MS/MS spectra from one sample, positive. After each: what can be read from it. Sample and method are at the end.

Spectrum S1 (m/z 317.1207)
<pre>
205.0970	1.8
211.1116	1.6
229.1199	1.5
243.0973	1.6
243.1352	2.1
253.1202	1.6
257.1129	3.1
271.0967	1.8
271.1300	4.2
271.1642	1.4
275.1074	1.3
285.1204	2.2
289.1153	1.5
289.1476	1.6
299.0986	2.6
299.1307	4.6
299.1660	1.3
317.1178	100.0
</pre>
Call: Likely calcium adduct ion: CaC12H25N2O3S+. Estimated probability 0.54. Retention 4.0 min.

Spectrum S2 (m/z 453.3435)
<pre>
114.0907	2.9 C6H12NO+
209.1640	9.0 C12H21N2O+
226.1905	1.9
227.1745	2.0
228.1587	5.4 C12H22NO3+
322.2476	26.2 C18H32N3O2+
323.2519	6.0
339.2732	2.4
340.2562	6.5
435.3315	64.5 C24H43N4O3+ loss of H2O
436.3344	17.2
453.3417	100.0 C24H45N4O4+ precursor
</pre>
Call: Tentatively O=C1CCCCCNC(=O)CCCCCNC(=O)CCCCCNC(=O)CCCCCN1 (C24H44N4O4, [M+H]+). Class: Lactams. Estimated probability 0.65. Retention 3.9 min.
Chance of each structure for C24H44N4O4 [M+H]+: O=C1CCCCCNC(=O)CCCCCNC(=O)CCCCCNC(=O)CCCCCN1 0.65 | something else 0.35

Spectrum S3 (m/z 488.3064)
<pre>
89.0592	27.5 C4H9O2+
117.0542	100.0 C5H9O3+
124.0758	7.3 C7H10NO+
133.0854	37.9 C6H13O3+
143.0696	7.8 C7H11O3+
151.0751	5.5 C9H11O2+
161.0812	15.0 C7H13O4+
164.0712	8.4
167.0705	7.9 C9H11O3+
177.1128	12.0
365.1227	6.8
424.1783	8.3
425.1441	5.6
442.1858	11.0
452.1856	6.8
456.1760	11.7
470.1436	13.4
470.1888	37.4
</pre>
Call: Ion formula probably C21H46NO11+. Estimated probability 0.58. Retention 4.1 min.

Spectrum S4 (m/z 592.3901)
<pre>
87.0436	10.3 C4H7O2+
89.0592	93.6 C4H9O2+
90.0627	3.4
107.0696	8.8 C4H11O3+
130.0855	2.0
131.0701	6.2 C6H11O3+
133.0854	100.0 C6H13O3+
134.0885	5.7
151.0962	2.1
175.0963	2.2
177.1116	22.2 C8H17O4+
178.1156	2.1
221.1380	3.1
</pre>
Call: Ion C26H58NO13+, likely [M+NH4]+ of C26H54O13; structure open. Class: Organooxygen compounds. Estimated probability 0.77. Retention 4.0 min.
Chance of each structure for C26H54O13 [M+NH4]+: CCOCCOCCOCCOCCOCCOCCOCCOCCOCCOCCOCCOCCO 0.43 | OCCOCCOCCOCCOCCOCCCCOCCOCCOCCOCCOCCOCCO 0.05 | something else 0.52

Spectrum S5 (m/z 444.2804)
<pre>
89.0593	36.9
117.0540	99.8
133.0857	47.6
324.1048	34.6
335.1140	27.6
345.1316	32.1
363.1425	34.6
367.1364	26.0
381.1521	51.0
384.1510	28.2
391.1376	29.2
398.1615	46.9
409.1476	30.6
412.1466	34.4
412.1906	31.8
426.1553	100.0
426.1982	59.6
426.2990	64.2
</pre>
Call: Ion formula C19H42NO10+; adduct and structure open. A better scan would help confirm this. Retention 3.9 min.

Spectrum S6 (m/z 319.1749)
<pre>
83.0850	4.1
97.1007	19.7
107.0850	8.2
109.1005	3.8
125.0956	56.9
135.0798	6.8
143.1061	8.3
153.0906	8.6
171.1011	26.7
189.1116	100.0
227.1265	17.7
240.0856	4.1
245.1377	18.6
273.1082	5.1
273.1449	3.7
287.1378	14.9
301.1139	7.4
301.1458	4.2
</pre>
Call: Tentative formulas, best first: C15H27O7+ 0.70. The first would be C15H26O7 as [M+H]+. Under C15H27O7+: fragment formulas: 245.1377 C12H21O5+, 227.1265 C12H19O4+, 189.1116 C9H17O4+, 171.1011 C9H15O3+, 153.0906 C9H13O2+, 143.1061 C8H15O2+, 135.0798 C9H11O+, 125.0956 C8H13O+, 107.0850 C8H11+, 97.1007 C7H13+, 83.0850 C6H11+. Retention 4.1 min.

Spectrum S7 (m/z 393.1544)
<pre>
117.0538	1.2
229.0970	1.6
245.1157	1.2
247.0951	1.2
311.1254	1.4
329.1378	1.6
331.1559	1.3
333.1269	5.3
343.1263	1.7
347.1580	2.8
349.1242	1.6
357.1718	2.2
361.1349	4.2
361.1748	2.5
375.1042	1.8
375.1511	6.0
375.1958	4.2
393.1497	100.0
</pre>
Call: Precursor loses CH2O2 + H2O to 329.1378, C6H10O4 to 247.0951. Fragments with one fitting formula: 117.0538 C5H9O3+. Retention 4.1 min.

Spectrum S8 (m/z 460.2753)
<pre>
89.0590	35.6 C4H9O2+ (*CCOCCO)
117.0541	100.0 C5H9O3+
133.0851	38.0 C6H13O3+ (*CCOCCOCCO)
161.0797	16.9 C7H13O4+
177.1105	12.5
190.9951	6.4
219.0985	8.3
301.7445	6.7
442.1905	16.1
</pre>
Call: Likely COC(=O)COCCOCCOCCOCCOCCOCCOCCOCCO (C19H38O11, [M+NH4]+). Class: Carboxylic acids and derivatives. Estimated probability 0.72. Retention 4.1 min.
Chance of each structure for C19H38O11 [M+NH4]+: COC(=O)COCCOCCOCCOCCOCCOCCOCCOCCO 0.72 | O=C(O)CCOCCOCCOCCOCCOCCOCCOCCOCCO 0.05 | something else 0.23

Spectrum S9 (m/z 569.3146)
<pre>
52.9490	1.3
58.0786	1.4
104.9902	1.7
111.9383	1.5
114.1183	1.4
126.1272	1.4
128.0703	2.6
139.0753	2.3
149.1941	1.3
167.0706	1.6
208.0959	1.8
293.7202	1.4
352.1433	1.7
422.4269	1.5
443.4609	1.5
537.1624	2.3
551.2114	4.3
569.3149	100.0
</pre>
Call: Ion formula probably C24H50NaO13+. Another ion of the same compound would help confirm this. Retention 4.1 min.

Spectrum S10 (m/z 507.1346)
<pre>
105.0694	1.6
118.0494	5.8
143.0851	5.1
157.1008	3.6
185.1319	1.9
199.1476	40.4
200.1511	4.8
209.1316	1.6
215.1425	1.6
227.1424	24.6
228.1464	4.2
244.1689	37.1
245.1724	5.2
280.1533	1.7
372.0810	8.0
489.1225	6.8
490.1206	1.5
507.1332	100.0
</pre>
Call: Precursor loses H2O to 489.1225. Fragments with one fitting formula: 157.1008 C12H13+, 143.0851 C11H11+, 118.0494 C4H8NO3+. Retention 4.0 min.

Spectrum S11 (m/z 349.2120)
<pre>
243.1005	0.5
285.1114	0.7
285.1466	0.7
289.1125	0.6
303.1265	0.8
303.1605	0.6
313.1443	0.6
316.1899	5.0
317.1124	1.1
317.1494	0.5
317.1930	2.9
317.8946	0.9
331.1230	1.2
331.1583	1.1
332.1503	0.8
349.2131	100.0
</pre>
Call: Ion formula C19H29N2O4+; adduct and structure open. A better scan would help confirm this. Retention 4.2 min.

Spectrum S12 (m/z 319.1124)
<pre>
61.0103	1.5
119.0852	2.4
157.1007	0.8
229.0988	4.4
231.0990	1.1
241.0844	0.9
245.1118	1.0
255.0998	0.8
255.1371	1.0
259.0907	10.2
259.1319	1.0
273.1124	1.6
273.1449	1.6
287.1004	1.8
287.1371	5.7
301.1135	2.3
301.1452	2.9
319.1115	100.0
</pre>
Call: Precursor loses C2H4O2 to 259.0907. Fragments with one fitting formula: 157.1007 C12H13+, 119.0852 C9H11+. Retention 4.0 min.

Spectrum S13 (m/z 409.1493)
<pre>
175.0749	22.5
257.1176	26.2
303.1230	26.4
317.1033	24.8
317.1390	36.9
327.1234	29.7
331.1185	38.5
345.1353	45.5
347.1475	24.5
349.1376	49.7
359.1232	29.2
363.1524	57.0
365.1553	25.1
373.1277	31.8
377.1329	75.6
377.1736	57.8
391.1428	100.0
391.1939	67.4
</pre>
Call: Precursor loses 2 H2O to 373.1277. Retention 4.1 min.

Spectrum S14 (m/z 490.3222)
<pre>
59.0494	16.7 C3H7O+
86.0964	6.5
87.0437	6.5 C4H7O2+
89.0592	67.1 C4H9O2+
103.0748	100.0 C5H11O2+
107.0702	11.0 C4H11O3+
133.0854	77.6 C6H13O3+
147.1010	43.7 C7H15O3+
177.1115	18.5 C8H17O4+
179.1183	8.2
277.1186	6.7
430.1964	7.4
444.1720	7.9
446.2510	22.0
454.1874	7.5
458.1876	10.9
472.1625	19.5
472.2057	10.3
</pre>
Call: Tentatively COCCOCCOCCOCCOCCOCCOCCOCCOCCOCCO (C21H44O11, [M+NH4]+). Class: Organooxygen compounds. Estimated probability 0.70. Retention 4.3 min.
Chance of each structure for C21H44O11 [M+NH4]+: COCCOCCOCCOCCOCCOCCOCCOCCOCCOCCO 0.70 | something else 0.30

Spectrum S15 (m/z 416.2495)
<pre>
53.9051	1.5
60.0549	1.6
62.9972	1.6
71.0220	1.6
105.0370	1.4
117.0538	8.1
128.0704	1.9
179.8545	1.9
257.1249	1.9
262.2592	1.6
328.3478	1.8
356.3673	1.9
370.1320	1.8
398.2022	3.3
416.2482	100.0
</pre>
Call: Ion formula C17H38NO10+; adduct and structure open. A better scan would help confirm this. Retention 3.9 min.

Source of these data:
Source given for the study: environmental samples
Mass spectrometer: LTQ Orbitrap Elite
Material: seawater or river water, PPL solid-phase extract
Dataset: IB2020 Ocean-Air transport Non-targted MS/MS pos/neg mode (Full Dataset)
